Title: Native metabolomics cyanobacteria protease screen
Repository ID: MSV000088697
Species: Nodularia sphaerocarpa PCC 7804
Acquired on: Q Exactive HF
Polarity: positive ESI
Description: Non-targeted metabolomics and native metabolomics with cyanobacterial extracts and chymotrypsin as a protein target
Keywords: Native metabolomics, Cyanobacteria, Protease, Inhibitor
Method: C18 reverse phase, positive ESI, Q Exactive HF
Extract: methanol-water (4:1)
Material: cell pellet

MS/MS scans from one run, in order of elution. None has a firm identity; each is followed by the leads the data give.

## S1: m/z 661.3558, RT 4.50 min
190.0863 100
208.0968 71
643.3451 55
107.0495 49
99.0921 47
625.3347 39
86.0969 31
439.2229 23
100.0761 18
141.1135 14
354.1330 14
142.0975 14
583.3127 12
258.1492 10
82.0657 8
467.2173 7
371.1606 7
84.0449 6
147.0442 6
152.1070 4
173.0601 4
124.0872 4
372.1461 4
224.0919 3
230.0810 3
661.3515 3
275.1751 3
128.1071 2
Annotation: Ion C32H49N6O9+, likely [M+H]+ of C32H48N6O9; structure open.
Peaks:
- 661.3515 C32H49N6O9+ precursor
- 643.3451 C32H47N6O8+ loss of H2O
- 625.3347 C32H45N6O7+ loss of 2 H2O
- 583.3127 C31H43N4O7+ loss of CH6N2O2
- 439.2229 C25H31N2O5+
- 371.1606 C20H23N2O5+
- 258.1492 C16H20NO2+
- 208.0968 C11H14NO3+
- 190.0863 C11H12NO2+
- 173.0601 C11H9O2+
- 152.1070 C9H14NO+
- 147.0442 C9H7O2+
- 142.0975 C6H12N3O+
- 141.1135 C6H13N4+
- 124.0872 C6H10N3+
- 107.0495 C7H7O+
- 100.0761 C5H10NO+
- 99.0921 C5H11N2+
- 86.0969 C5H12N+
- 84.0449 C4H6NO+
- 82.0657 C5H8N+

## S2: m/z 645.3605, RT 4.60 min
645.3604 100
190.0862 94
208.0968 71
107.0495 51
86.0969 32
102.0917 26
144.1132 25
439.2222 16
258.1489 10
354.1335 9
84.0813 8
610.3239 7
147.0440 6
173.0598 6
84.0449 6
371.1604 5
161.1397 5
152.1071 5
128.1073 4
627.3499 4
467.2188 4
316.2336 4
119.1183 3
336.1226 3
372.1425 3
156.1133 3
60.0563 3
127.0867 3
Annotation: Fragments with one fitting formula: 161.1397 C6H17N4O+, 152.1071 C9H14NO+, 144.1132 C6H14N3O+, 107.0495 C7H7O+, 102.0917 C5H12NO+, 86.0969 C5H12N+, 84.0813 C5H10N+, 84.0449 C4H6NO+. Possible markers: 86.0969 (leucine or isoleucine immonium). Candidate ion formulas, none certain: C32H49N6O8+, score 0.23. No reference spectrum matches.

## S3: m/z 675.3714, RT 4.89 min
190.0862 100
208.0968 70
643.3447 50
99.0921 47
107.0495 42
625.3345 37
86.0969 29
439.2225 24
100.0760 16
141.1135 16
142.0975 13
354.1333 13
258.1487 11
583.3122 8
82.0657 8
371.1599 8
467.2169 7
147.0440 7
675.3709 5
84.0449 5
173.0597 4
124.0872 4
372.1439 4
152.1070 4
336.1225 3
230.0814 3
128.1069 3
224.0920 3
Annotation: Fragments with one fitting formula: 142.0975 C6H12N3O+, 141.1135 C6H13N4+, 107.0495 C7H7O+, 100.0760 C5H10NO+, 99.0921 C5H11N2+, 86.0969 C5H12N+, 82.0657 C5H8N+. Possible markers: 86.0969 (leucine or isoleucine immonium). Formula: undetermined. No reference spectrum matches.

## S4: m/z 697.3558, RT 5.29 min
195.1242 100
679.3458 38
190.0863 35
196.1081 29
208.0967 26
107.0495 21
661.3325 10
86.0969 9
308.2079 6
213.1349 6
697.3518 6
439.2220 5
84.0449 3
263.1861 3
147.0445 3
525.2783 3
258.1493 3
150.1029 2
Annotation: Mass differences fit H2O to 679.3458. Fragments with one fitting formula: 107.0495 C7H7O+, 86.0969 C5H12N+. Formula: undetermined. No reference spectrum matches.

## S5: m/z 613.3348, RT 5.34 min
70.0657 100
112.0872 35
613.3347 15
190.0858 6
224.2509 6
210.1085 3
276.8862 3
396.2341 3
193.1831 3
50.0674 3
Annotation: Fragments with one fitting formula: 112.0872 C5H10N3+, 70.0657 C4H8N+. Possible markers: 70.0657 (proline immonium). Formula: undetermined. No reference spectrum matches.

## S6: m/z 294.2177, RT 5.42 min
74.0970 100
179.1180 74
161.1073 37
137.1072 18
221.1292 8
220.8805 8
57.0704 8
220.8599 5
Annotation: Candidate ion formulas, none certain: C16H28N3O2+, score 0.82. The first would be C16H27N3O2 as [M+H]+. If C16H28N3O2+: fragments: 221.1292 C12H17N2O2+, 179.1180 C10H15N2O+, 161.1073 C10H13N2+, 137.1072 C8H13N2+, 74.0970 C4H12N+, 57.0704 C4H9+. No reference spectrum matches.

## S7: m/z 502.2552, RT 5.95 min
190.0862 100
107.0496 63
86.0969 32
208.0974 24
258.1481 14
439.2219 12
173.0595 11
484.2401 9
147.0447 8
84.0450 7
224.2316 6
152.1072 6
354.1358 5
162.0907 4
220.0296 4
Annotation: Fragments with one fitting formula: 152.1072 C9H14NO+, 107.0496 C7H7O+, 86.0969 C5H12N+, 84.0450 C4H6NO+. Possible markers: 86.0969 (leucine or isoleucine immonium). Formula: undetermined. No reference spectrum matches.

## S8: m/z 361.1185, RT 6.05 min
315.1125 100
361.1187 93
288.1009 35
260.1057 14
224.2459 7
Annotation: Ion C21H17N2O4+, likely [M+H]+ of C21H16N2O4; structure open.

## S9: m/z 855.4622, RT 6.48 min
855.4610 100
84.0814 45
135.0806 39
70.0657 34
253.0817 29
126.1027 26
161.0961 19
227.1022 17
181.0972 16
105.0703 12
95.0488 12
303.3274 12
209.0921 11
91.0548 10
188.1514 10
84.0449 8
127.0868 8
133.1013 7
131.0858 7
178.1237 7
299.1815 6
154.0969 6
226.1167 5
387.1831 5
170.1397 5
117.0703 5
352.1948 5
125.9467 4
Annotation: Fragments with one fitting formula: 161.0961 C11H13O+, 135.0806 C9H11O+, 133.1013 C10H13+, 131.0858 C10H11+, 127.0868 C6H11N2O+, 126.1027 C6H12N3+, 117.0703 C9H9+, 105.0703 C8H9+, 91.0548 C7H7+, 84.0814 C5H10N+, 84.0449 C4H6NO+, 70.0657 C4H8N+. Possible markers: 91.0548 (benzyl or tropylium), 84.0814 (lysine or pipecolate immonium), 84.0449 (glutamate or glutamine fragment). Formula: undetermined. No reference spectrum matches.

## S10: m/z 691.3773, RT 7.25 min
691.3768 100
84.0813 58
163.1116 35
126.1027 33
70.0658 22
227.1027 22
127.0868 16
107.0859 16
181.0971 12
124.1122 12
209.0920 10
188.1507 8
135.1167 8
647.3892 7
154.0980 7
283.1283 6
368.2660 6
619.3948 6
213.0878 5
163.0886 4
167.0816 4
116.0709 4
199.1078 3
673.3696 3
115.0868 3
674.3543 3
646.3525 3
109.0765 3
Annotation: Mass differences fit CO2 to 647.3892. Fragments with one fitting formula: 167.0816 C8H11N2O2+, 154.0980 C7H12N3O+, 135.1167 C10H15+, 127.0868 C6H11N2O+, 126.1027 C6H12N3+, 124.1122 C8H14N+, 116.0709 C5H10NO2+, 115.0868 C5H11N2O+, 109.0765 C6H9N2+, 107.0859 C8H11+, 84.0813 C5H10N+, 70.0658 C4H8N+. Possible markers: 84.0813 (lysine or pipecolate immonium), 70.0658 (proline immonium). Formula: undetermined. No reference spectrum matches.

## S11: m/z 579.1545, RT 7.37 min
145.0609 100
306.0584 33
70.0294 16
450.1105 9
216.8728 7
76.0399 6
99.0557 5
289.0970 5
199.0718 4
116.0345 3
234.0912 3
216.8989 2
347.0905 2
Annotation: Fragments with one fitting formula: 145.0609 C5H9N2O3+, 99.0557 C4H7N2O+, 76.0399 C2H6NO2+, 70.0294 C3H4NO+. Formula: undetermined. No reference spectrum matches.

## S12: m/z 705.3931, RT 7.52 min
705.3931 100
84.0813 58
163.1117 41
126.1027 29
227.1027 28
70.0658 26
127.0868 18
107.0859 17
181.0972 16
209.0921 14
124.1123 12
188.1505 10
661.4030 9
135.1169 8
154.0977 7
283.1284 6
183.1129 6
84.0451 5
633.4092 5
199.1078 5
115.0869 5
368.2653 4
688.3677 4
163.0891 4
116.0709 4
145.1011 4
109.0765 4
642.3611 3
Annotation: Fragments with one fitting formula: 163.1117 C11H15O+, 154.0977 C7H12N3O+, 145.1011 C11H13+, 135.1169 C10H15+, 127.0868 C6H11N2O+, 126.1027 C6H12N3+, 124.1123 C8H14N+, 116.0709 C5H10NO2+, 115.0869 C5H11N2O+, 109.0765 C6H9N2+, 107.0859 C8H11+, 84.0813 C5H10N+, 84.0451 C4H6NO+, 70.0658 C4H8N+. Possible markers: 84.0813 (lysine or pipecolate immonium), 70.0658 (proline immonium). Formula: undetermined. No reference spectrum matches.

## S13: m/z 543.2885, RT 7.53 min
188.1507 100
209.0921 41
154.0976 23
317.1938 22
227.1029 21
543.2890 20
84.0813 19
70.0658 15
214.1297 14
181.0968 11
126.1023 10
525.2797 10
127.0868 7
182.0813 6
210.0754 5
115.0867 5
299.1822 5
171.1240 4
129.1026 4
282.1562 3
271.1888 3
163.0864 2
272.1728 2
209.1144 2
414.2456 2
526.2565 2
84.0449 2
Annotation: Fragments with one fitting formula: 154.0976 C7H12N3O+, 127.0868 C6H11N2O+, 84.0813 C5H10N+, 70.0658 C4H8N+. Possible markers: 84.0813 (lysine or pipecolate immonium), 70.0658 (proline immonium). Candidate ion formulas, none certain: C22H39N8O8+, score 0.12. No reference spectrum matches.

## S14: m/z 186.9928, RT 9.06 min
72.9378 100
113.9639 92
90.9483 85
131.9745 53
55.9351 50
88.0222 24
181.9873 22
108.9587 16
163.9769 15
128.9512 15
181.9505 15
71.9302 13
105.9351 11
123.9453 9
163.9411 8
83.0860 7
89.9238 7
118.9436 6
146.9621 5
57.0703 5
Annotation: Likely inorganic or metal-containing ion.

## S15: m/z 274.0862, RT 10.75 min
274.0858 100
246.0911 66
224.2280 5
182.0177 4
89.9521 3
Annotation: Ion C18H12NO2+, likely [M+H]+ of C18H11NO2; structure open.
Peaks:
- 274.0858 C18H12NO2+ precursor
- 246.0911 C17H12NO+ loss of CO

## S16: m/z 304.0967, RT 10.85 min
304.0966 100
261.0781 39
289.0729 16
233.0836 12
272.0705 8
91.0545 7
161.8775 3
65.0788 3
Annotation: Ion C19H14NO3+, likely [M+H]+ of C19H13NO3; structure open.

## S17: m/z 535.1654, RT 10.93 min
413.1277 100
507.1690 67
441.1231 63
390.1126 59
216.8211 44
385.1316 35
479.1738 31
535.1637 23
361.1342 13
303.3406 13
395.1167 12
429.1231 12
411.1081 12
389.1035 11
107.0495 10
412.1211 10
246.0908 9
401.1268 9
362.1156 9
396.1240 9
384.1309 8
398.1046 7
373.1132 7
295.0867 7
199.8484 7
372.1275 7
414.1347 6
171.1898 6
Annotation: Ion C35H23N2O4+, likely [M+H]+ of C35H22N2O4; structure open.

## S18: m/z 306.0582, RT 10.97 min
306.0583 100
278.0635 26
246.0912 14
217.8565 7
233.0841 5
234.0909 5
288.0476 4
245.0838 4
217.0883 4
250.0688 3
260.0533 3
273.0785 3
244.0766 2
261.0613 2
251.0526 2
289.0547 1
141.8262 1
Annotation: Ion C18H12NO2S+, likely [M+H]+ of C18H11NO2S; structure open.
Peaks:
- 306.0583 C18H12NO2S+ precursor
- 288.0476 C18H10NOS+ loss of H2O
- 278.0635 C17H12NOS+ loss of CO
- 273.0785 C18H11NO2+•
- 260.0533 C17H10NS+ loss of CH2O2
- 251.0526 C16H11OS+ loss of C2HNO
- 250.0688 C16H12NS+ loss of C2O2
- 246.0912 C17H12NO+ loss of COS
- 245.0838 C17H11NO+•
- 244.0766 C17H10NO+ loss of CH2OS
- 233.0841 C16H11NO+•
- 217.0883 C16H11N+•

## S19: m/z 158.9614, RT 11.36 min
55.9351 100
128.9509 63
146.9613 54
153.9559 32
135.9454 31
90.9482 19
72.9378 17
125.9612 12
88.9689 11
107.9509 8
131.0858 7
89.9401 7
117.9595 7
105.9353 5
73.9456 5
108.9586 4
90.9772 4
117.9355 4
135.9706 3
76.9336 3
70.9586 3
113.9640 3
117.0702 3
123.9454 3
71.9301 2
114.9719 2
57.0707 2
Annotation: Likely inorganic or metal-containing ion.
